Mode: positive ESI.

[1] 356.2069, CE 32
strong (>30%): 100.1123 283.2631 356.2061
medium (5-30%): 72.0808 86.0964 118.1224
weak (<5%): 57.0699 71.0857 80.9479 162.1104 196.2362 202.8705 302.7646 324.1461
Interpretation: Fragments with one fitting formula: 118.1224 C6H16NO+, 100.1123 C6H14N+, 86.0964 C5H12N+. The spectrum may be mixed. Elutes at 14.5 min.

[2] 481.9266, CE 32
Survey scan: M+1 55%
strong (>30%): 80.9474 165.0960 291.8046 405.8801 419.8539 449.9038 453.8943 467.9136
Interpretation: Reads as inorganic or metal-containing ion. Elutes at 14.5 min.

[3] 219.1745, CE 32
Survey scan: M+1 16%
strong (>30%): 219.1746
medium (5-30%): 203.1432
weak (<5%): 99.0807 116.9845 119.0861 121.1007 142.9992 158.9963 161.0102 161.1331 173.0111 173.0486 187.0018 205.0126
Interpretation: Fragments: 203.1432 C14H19O+, 161.1331 C12H17+, 121.1007 C9H13+, 119.0861 C9H11+, 99.0807 C6H11O+. Ion C15H23O+, likely [M+H]+ of C15H22O; structure open. Elutes at 14.5 min.

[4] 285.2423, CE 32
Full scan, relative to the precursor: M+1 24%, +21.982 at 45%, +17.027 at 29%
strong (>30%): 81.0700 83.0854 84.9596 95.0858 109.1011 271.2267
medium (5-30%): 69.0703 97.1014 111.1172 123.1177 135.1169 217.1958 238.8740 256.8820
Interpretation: Main product ions: 271.2267 C16H31O3+, 109.1011 C8H13+, 95.0858 C7H11+. Ion C17H33O3+, likely [M+H]+ of C17H32O3; structure open. Elutes at 14.5 min.
Structure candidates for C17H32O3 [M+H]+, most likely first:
- methyl 12-oxohexadecanoate, CCCCC(=O)CCCCCCCCCCC(=O)OC: 0.10
- methyl 11-oxohexadecanoate, CCCCCC(=O)CCCCCCCCCC(=O)OC: 0.03
- other: 0.87

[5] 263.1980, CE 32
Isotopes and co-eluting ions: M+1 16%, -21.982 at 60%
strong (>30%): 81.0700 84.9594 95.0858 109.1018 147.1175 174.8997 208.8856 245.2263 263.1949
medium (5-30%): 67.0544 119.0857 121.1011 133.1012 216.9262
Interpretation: Reads as inorganic or metal-containing ion. A better scan would help confirm this. Elutes at 14.5 min.

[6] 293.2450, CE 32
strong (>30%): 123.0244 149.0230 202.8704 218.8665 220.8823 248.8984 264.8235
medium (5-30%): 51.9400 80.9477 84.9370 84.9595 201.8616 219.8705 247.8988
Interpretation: Reads as inorganic or metal-containing ion. A better scan would help confirm this. The spectrum may be mixed. Elutes at 14.5 min.

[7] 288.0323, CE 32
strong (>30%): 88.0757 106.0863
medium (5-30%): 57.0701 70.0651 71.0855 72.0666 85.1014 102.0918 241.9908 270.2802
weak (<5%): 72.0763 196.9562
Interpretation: Fragments with one fitting formula: 71.0855 C5H11+, 70.0651 C4H8N+, 57.0701 C4H9+. Often a marker: 70.0651 (proline immonium); isomers are possible. The spectrum may be mixed. Elutes at 14.5 min.

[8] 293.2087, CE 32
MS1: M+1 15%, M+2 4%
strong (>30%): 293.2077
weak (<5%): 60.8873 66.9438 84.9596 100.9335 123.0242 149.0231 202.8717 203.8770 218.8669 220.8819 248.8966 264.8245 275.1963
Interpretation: Reads as inorganic or metal-containing ion. A better scan would help confirm this. Elutes at 14.5 min.

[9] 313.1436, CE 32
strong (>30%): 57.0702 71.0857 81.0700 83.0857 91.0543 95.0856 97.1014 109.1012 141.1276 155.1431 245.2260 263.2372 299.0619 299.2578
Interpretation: Fragments with one fitting formula: 95.0856 C7H11+, 91.0543 C7H7+, 71.0857 C5H11+. Often a marker: 91.0543 (benzyl or tropylium); isomers are possible. The spectrum may be mixed. Elutes at 14.5 min.

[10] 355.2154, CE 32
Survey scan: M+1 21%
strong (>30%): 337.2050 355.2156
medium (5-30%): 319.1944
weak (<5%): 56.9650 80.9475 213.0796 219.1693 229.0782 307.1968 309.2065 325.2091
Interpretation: Precursor loses H2O to 337.2050, 2 H2O to 319.1944. Elutes at 14.5 min.

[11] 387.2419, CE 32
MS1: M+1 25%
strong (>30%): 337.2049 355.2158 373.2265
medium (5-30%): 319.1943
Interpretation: Precursor loses CH4O to 355.2158. Tentative formulas, best first: C18H35N4O3S+, score 0.26. Elutes at 14.5 min.

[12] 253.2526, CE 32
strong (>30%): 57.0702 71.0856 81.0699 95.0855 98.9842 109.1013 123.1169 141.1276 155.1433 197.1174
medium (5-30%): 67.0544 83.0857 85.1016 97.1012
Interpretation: Tentative formulas, best first: C17H33O+, score 0.94. Assuming C17H33O+: fragment formulas: 95.0855 C7H11+, 81.0699 C6H9+, 71.0856 C5H11+, 57.0702 C4H9+. The spectrum may be mixed. Elutes at 14.5 min.

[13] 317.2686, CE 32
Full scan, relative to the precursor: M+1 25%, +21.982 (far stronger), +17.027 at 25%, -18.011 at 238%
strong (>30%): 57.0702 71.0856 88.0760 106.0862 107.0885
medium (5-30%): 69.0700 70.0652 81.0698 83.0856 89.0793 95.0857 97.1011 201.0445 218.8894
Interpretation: Fragments with one fitting formula: 106.0862 C4H12NO2+, 88.0760 C4H10NO+, 57.0702 C4H9+. Elutes at 14.5 min.

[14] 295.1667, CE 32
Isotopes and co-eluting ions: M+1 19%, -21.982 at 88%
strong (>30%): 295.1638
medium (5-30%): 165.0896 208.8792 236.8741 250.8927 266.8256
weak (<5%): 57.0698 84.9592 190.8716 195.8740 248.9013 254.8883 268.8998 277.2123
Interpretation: Fragments with one fitting formula: 57.0698 C4H9+. Elutes at 14.5 min.

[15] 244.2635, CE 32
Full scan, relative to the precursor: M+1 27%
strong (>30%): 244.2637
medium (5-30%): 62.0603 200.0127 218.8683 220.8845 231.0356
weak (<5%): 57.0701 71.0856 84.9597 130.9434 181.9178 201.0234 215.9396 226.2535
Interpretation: Precursor loses H2O to 226.2535. Peaks explained: 226.2535 C15H32N+, 71.0856 C5H11+, 62.0603 C2H8NO+, 57.0701 C4H9+. Ion C15H34NO+, likely [M+H]+ of C15H33NO; structure open. Elutes at 14.5 min.

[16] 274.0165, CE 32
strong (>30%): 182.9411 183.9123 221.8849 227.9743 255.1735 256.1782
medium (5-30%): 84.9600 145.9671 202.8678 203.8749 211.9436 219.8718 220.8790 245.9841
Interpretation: Reads as inorganic or metal-containing ion. The spectrum may be mixed. Elutes at 14.6 min.

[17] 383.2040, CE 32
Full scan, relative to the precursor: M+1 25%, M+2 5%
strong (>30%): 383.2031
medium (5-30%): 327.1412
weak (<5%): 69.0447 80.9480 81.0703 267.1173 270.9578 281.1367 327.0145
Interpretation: Precursor loses C4H8 to 327.1412. Main product ions: 327.1412 C14H24NaO7+, 281.1367 C13H22NaO5+. [M+Na]+ of C18H32O7; best candidate, uncertain: Tributyl citrate, CCCCOC(=O)CC(O)(CC(=O)OCCCC)C(=O)OCCCC. Elutes at 14.6 min.

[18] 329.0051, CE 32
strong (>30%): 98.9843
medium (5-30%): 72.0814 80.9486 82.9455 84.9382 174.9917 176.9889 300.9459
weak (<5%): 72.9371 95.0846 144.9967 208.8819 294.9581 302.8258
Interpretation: Reads as inorganic or metal-containing ion. The spectrum may be mixed. Elutes at 14.6 min.

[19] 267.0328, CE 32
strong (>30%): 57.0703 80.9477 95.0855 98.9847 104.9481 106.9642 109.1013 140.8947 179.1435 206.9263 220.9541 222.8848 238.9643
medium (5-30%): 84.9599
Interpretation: Reads as inorganic or metal-containing ion. The spectrum may be mixed. Elutes at 14.6 min.

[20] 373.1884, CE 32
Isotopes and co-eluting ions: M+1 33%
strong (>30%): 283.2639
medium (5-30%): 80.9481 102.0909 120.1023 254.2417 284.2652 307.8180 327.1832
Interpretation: Precursor loses CH2O2 to 327.1832. Fragments with one fitting formula: 120.1023 C5H14NO2+. Elutes at 14.6 min.

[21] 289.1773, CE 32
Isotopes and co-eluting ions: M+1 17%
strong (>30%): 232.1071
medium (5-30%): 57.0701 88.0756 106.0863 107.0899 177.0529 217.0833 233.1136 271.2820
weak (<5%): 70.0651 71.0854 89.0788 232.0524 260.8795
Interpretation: Fragments with one fitting formula: 106.0863 C4H12NO2+, 88.0756 C4H10NO+, 57.0701 C4H9+. Elutes at 14.6 min.

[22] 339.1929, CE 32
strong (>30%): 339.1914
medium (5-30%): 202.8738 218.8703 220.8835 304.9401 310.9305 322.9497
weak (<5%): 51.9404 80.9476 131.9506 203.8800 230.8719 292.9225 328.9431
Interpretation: Composition C20H28NaO3+; not identified further. This ion alone may not settle the call. The spectrum may be mixed. Elutes at 14.6 min.

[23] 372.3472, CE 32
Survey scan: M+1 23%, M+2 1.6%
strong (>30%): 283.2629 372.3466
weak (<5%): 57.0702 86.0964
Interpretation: [M]+ of C22H46NO3; probably 2-hexadecanoyloxyethyl-(2-hydroxyethyl)-dimethylazanium, CCCCCCCCCCCCCCCC(=O)OCC[N+](C)(C)CCO or a near isomer. Likely class: Organonitrogen compounds. Elutes at 14.6 min.
Structure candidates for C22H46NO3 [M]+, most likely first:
- 2-hexadecanoyloxyethyl-(2-hydroxyethyl)-dimethylazanium, CCCCCCCCCCCCCCCC(=O)OCC[N+](C)(C)CCO: 0.72
- other: 0.28

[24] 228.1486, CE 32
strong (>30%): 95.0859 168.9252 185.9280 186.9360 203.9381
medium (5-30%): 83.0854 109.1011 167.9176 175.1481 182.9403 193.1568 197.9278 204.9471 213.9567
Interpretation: Fragments with one fitting formula: 109.1011 C8H13+, 95.0859 C7H11+, 83.0854 C6H11+. The spectrum may be mixed. Elutes at 14.6 min.

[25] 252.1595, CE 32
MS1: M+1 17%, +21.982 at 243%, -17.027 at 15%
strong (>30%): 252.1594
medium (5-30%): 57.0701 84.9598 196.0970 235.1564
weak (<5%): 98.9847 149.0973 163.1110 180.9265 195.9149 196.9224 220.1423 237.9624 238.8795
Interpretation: Precursor loses C4H8 to 196.0970. Fragment formulas: 196.0970 C10H14NO3+, 57.0701 C4H9+. [M+H]+ of C14H21NO3; best candidate, uncertain: 2,6-Di-tert-butyl-4-nitrophenol, CC(C)(C)c1cc([N+](=O)[O-])cc(C(C)(C)C)c1O. Elutes at 14.6 min.
Structure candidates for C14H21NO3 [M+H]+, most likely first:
- 2,6-Di-tert-butyl-4-nitrophenol, CC(C)(C)c1cc([N+](=O)[O-])cc(C(C)(C)C)c1O: 0.66
- 2,6-di(butan-2-yl)-4-nitrophenol, CCC(C)c1cc([N+](=O)[O-])cc(C(C)CC)c1O: 0.04
- other: 0.30

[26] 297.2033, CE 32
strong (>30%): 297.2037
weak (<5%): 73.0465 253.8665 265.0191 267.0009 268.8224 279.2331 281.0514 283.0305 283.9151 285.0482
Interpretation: Reads as siloxane background ion. A better scan would help confirm this. The spectrum may be mixed. Elutes at 14.6 min.

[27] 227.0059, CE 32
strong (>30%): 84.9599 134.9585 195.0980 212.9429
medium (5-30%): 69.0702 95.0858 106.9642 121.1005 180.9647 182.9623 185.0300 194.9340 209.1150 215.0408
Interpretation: Unknown. The spectrum may be mixed. Elutes at 14.6 min.

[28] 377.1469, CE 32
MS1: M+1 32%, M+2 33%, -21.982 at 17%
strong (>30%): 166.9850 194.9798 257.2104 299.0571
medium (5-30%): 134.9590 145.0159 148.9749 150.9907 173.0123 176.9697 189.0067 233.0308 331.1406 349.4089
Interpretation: Precursor loses CH2O2 to 331.1406. Elutes at 14.6 min.

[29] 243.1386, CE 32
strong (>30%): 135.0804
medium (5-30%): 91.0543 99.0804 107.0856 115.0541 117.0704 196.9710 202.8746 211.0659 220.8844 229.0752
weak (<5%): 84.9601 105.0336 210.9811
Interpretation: Tentative formulas, best first: C16H19O2+, score 0.58. Assuming C16H19O2+: fragments: 135.0804 C9H11O+, 117.0704 C9H9+, 107.0856 C8H11+, 99.0804 C6H11O+. The spectrum may be mixed. Elutes at 14.6 min.

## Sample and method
Sample origin: Homo sapiens
MS platform: Thermo Q Exactive HF-X Orbitrap
Study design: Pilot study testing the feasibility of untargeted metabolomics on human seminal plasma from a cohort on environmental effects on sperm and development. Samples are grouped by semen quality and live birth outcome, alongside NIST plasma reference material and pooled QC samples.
Clinical group: normal semen quality
Birth outcome: Live birth
Material: seminal plasma
Sample metadata: seminal quality: NSQ; chromatography: Reversed phase; Acquity UPLC HSS T3 C18 (100 x 2.1mm, 1.8um)
Data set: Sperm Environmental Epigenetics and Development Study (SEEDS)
